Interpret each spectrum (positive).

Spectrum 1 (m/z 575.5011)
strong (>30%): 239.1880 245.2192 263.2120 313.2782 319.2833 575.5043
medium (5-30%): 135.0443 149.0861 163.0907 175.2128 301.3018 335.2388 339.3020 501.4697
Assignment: The ion is C37H67O4+. This scan alone may not settle the call. Some main peaks are unassigned, so the spectrum may be mixed. RT 1327 s.

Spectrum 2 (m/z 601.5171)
strong (>30%): 601.5191 [precursor]
medium (5-30%): 95.0852 [C7H11+] 97.1009 [C7H13+] 107.0853 [C8H11+] 109.1010 [C8H13+] 121.1011 [C9H13+] 123.1168 [C9H15+] 135.1168 [C10H15+] 137.1324 [C10H17+] 149.1324 [C11H17+] 263.2368 [C18H31O+] 265.2525 [C18H33O+] 527.4822 [C36H63O2+ (C3H6O2 lost)] 545.4929 [C36H65O3+ (C3H4O lost)]
Assignment: Ion formula probably C39H69O4+. Estimated probability 0.85. RT 1331 s.

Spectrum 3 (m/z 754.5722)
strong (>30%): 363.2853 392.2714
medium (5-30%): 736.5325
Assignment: Ion formula probably C43H81NO7P+. This scan alone may not settle the call. Estimated probability 0.61. RT 1332 s.

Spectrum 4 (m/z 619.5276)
strong (>30%): 527.4818 [C36H63O2+ (C3H8O3 lost)] 545.4926 [C36H65O3+ (C3H6O2 lost)] 601.5191 [C39H69O4+ (H2O lost)] 619.5295 [precursor]
medium (5-30%): 95.0852 [C7H11+] 97.1009 [C7H13+] 109.1010 [C8H13+] 111.1166 [C8H15+] 121.1011 [C9H13+] 123.1167 [C9H15+] 135.1168 [C10H15+] 149.1325 [C11H17+] 263.2370 [C18H31O+] 509.4718 [C36H61O+ (C3H10O4 lost)]
Assignment: Likely formula C39H70O5 ([M+H]+, ion C39H71O5+). Estimated probability 0.85. RT 1333 s.

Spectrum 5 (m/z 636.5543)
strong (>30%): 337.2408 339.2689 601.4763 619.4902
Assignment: Ion formula probably C39H74NO5+. This scan alone may not settle the call. Some main peaks are unassigned, so the spectrum may be mixed. RT 1340 s.

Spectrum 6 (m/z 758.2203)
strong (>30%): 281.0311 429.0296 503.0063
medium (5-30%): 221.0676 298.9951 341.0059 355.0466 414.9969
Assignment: Likely siloxane background ion. This scan alone may not settle the call. Estimated probability 0.93. RT 1346 s.

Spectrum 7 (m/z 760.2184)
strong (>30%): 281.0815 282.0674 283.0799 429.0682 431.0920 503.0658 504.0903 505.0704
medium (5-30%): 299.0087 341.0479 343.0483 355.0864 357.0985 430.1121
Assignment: Likely siloxane background ion. This scan alone may not settle the call. Estimated probability 0.93. RT 1347 s.

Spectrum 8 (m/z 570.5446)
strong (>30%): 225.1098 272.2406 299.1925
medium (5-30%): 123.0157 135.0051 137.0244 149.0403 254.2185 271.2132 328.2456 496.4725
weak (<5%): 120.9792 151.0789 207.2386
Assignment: Ion formula probably C35H72NO4+. This scan alone may not settle the call. Some main peaks are unassigned, so the spectrum may be mixed. RT 1349 s.

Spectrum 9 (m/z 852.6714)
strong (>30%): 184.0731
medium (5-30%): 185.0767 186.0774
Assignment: Tentatively the lipid PC O-42:5 (C50H92NO7P, [M+H]+). The selected precursor is its M+2 isotope peak. Estimated probability 0.61. RT 1362 s.

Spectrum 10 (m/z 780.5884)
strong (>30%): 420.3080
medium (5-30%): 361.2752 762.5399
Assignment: Ion formula probably C45H83NO7P+. RT 1371 s.

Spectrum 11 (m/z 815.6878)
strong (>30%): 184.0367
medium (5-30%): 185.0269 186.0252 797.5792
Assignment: Tentatively the lipid SM 42:2;O2 (C47H93N2O6P, [M+H]+). The selected precursor is its M+2 isotope peak. Estimated probability 0.51. RT 1375 s.

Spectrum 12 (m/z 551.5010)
strong (>30%): 95.0853 [C7H11+] 109.1010 [C8H13+] 551.5032 [precursor]
medium (5-30%): 97.1009 [C7H13+] 111.1166 [C8H15+] 123.1168 [C9H15+] 137.1325 [C10H17+] 239.2368 [C16H31O+]
weak (<5%): 125.1326 [C9H17+] 151.1481 [C11H19+] 165.1635 [C12H21+] 221.2266 [C16H29+]
Assignment: The ion is C35H67O4+. Class: Glycerolipids. Estimated probability 1.00. RT 1378 s.

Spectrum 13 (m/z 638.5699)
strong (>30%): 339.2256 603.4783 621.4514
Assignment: The ion is C39H76NO5+. This scan alone may not settle the call. Some main peaks are unassigned, so the spectrum may be mixed. RT 1387 s.

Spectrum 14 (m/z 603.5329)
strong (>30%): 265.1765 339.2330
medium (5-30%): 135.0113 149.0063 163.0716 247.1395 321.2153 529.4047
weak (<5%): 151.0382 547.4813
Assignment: Ion formula probably C39H71O4+. Some main peaks are unassigned, so the spectrum may be mixed. RT 1387 s.

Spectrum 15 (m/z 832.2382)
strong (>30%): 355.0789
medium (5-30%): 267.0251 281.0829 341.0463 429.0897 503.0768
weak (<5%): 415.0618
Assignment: Likely siloxane background ion. This scan alone may not settle the call. Estimated probability 0.93. RT 1404 s.

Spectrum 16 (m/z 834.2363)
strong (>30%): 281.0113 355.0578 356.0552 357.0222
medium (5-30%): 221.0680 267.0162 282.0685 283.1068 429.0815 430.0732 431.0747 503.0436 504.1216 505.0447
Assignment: Likely siloxane background ion. This scan alone may not settle the call. Estimated probability 0.93. RT 1404 s.

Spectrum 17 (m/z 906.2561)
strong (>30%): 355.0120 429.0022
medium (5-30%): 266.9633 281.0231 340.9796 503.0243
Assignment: Likely siloxane background ion. This scan alone may not settle the call. Estimated probability 0.93. RT 1430 s.

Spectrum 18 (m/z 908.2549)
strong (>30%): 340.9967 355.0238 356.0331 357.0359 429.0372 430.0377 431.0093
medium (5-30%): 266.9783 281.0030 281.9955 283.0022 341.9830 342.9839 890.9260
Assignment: Likely siloxane background ion. This scan alone may not settle the call. Estimated probability 0.93. RT 1430 s.

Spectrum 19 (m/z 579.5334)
strong (>30%): 95.0851 [C7H11+] 109.1009 [C8H13+] 579.5344 [precursor]
medium (5-30%): 97.1008 [C7H13+] 111.1166 [C8H15+] 123.1166 [C9H15+] 137.1323 [C10H17+] 239.2366 [C16H31O+] 267.2679 [C18H35O+]
weak (<5%): 125.1323 [C9H17+] 151.1480 [C11H19+] 165.1634 [C12H21+] 221.2260 [C16H29+] 249.2574 [C18H33+]
Assignment: Ion formula probably C37H71O4+. RT 1438 s.

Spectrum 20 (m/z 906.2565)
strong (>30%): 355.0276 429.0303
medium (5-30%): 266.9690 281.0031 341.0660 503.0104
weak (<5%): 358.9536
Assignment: Likely siloxane background ion. This scan alone may not settle the call. Estimated probability 0.93. RT 1440 s.

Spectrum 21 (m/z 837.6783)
strong (>30%): 654.6155 778.6085 [C44H86NNaO6P+ (C3H9N lost)]
medium (5-30%): 146.9817 [C2H5NaO4P+]
Assignment: Probably SM 42:1;O2, C47H95N2O6P, as [M+Na]+. Estimated probability 0.83. RT 1446 s.

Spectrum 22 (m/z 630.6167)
strong (>30%): 264.2683 [C18H34N+]
medium (5-30%): 252.2684 [C17H34N+] 282.2789 [C18H36NO+]
Assignment: Tentatively the lipid Cer 42:2;O2 (C42H81NO3, [M+H-H2O]+). Estimated probability 0.67. RT 1452 s.

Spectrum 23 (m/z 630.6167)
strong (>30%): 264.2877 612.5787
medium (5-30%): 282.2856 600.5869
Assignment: The ion is C42H80NO2+. This scan alone may not settle the call. RT 1452 s.

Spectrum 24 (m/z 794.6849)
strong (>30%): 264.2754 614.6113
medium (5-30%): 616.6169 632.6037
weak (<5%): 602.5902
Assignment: The ion is C48H92NO7+. This scan alone may not settle the call. RT 1453 s.

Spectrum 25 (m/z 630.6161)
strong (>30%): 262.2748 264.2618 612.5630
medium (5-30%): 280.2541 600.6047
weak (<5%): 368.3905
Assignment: The ion is C42H80NO2+. This scan alone may not settle the call. Some main peaks are unassigned, so the spectrum may be mixed. RT 1461 s.

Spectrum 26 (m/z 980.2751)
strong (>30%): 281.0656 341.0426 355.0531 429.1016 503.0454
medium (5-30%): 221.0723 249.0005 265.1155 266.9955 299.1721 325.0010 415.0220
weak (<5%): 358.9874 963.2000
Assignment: Likely siloxane background ion. This scan alone may not settle the call. Estimated probability 0.93. RT 1463 s.

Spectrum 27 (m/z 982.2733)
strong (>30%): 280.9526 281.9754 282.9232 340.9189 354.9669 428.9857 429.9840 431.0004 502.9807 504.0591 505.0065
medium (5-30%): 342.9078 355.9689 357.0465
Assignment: Likely siloxane background ion. This scan alone may not settle the call. Estimated probability 0.93. RT 1463 s.

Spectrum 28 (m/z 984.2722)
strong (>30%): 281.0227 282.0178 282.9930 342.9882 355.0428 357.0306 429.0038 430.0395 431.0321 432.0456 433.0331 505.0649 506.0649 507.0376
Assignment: Likely siloxane background ion. This scan alone may not settle the call. Estimated probability 0.93. RT 1465 s.

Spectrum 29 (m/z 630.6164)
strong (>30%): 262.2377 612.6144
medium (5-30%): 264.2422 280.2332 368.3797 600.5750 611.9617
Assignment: Ion formula probably C42H80NO2+. This scan alone may not settle the call. RT 1470 s.

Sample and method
MS platform: LTQ Velos ETD
Method: LC-MS/MS lipidomics positive mode
Run type: pooled QC
Data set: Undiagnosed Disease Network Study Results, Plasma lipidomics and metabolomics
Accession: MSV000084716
